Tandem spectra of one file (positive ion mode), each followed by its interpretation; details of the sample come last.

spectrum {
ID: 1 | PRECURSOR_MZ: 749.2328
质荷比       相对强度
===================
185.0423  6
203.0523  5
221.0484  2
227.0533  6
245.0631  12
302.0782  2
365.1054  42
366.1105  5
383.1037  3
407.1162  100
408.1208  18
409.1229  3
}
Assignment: Ranked ion formulas (unconfirmed): C39H38N2NaO12+, score 0.26. It comes off at 0.4 min.

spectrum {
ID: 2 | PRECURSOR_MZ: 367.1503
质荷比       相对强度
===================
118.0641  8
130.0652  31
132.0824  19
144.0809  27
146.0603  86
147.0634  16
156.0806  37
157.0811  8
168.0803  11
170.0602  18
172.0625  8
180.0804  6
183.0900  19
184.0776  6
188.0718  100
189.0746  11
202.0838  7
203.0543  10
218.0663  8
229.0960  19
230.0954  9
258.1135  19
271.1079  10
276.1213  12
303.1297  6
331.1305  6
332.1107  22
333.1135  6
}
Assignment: [M+H]+ of C17H22N2O7, probably 1-beta-D-Glucopyranosyl-L-tryptophan, NC(Cc1cn(C2OC(CO)C(O)C(O)C2O)c2ccccc12)C(=O)O. Likely class: Nucleoside and nucleotide analogues. (p = 0.70). It comes off at 1.3 min.
Chance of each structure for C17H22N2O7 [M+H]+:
- 1-beta-D-Glucopyranosyl-L-tryptophan, NC(Cc1cn(C2OC(CO)C(O)C(O)C2O)c2ccccc12)C(=O)O (0.70)
- Tryptophan 2-C-mannoside, NC(Cc1c(C2OC(CO)C(O)C(O)C2O)[nH]c2ccccc12)C(=O)O (0.09)
- other (0.21)

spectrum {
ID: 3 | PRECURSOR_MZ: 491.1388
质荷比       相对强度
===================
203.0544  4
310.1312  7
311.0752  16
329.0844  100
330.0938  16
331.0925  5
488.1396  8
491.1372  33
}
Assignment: Tentative composition C18H28NaO14+. (p = 0.53). It comes off at 0.8 min.
Chance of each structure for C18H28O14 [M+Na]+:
- CC(=O)C1(OC2(CO)OC(CO)C(O)C2O)OC(CO)C(O)C(O)(C(C)=O)C1(O)C(C)=O (0.07)
- CC(=O)OCC1(OC2OC(CO)C(O)C(O)C2O)OC(CO)C(OC(C)=O)C1OC(C)=O (0.04)
- other (0.89)

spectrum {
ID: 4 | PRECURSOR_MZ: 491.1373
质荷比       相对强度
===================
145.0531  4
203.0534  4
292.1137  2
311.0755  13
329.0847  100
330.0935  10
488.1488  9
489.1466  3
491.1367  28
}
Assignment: Tentative composition C18H28NaO14+. (p = 0.53). It comes off at 0.8 min.
Chance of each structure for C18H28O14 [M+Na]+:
- CC(=O)C1(OC2(CO)OC(CO)C(O)C2O)OC(CO)C(O)C(O)(C(C)=O)C1(O)C(C)=O (0.07)
- CC(=O)OCC1(OC2OC(CO)C(O)C(O)C2O)OC(CO)C(OC(C)=O)C1OC(C)=O (0.04)
- other (0.89)

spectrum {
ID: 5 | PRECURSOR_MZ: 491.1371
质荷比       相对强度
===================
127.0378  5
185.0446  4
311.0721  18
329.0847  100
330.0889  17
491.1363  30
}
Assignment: Tentative composition C18H28NaO14+. (p = 0.53). It comes off at 1.3 min.
Chance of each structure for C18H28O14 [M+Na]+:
- CC(=O)C1(OC2(CO)OC(CO)C(O)C2O)OC(CO)C(O)C(O)(C(C)=O)C1(O)C(C)=O (0.07)
- CC(=O)OCC1(OC2OC(CO)C(O)C(O)C2O)OC(CO)C(OC(C)=O)C1OC(C)=O (0.04)
- other (0.89)

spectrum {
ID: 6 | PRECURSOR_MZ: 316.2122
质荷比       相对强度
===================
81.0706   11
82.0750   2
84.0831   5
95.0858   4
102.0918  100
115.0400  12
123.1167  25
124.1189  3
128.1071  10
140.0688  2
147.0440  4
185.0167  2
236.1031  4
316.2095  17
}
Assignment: C16H30NO5+; most likely C16H29NO5 as [M+H]+. No structure assigned. Likely class: Fatty Acyls. (p = 0.90). It comes off at 3.3 min.
Chance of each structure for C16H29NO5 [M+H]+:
- COC(=O)CCC(=O)OCCN1C(C)(C)CC(O)CC1(C)C (0.11)
- CC1(C)CC(OC(=O)CCCC(=O)O)CC(C)(C)N1CCO (in silico) (0.03)
- COC(=O)CCC(=O)OC1CC(C)(C)N(CCO)C(C)(C)C1 (in silico) (0.03)
- other (0.83)

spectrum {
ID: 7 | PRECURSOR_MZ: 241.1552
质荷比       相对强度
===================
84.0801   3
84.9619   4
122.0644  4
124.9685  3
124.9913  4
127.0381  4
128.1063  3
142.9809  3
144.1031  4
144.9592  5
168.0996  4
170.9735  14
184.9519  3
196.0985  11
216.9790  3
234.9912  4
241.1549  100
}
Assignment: Composition C12H21N2O3+; not identified further. This scan alone may not settle the call. It comes off at 0.6 min.

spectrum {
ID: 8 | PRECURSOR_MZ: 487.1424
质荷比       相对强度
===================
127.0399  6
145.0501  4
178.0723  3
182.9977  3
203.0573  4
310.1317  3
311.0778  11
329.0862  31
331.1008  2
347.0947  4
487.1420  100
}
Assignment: Tentative composition C19H28NaO13+. (p = 0.64). It comes off at 0.7 min.

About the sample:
Source given for the study: food metagenome
Mass spectrometer: maXis
This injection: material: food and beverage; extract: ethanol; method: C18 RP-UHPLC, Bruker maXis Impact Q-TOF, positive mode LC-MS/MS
Data set: Global Foodomics dataset 3500
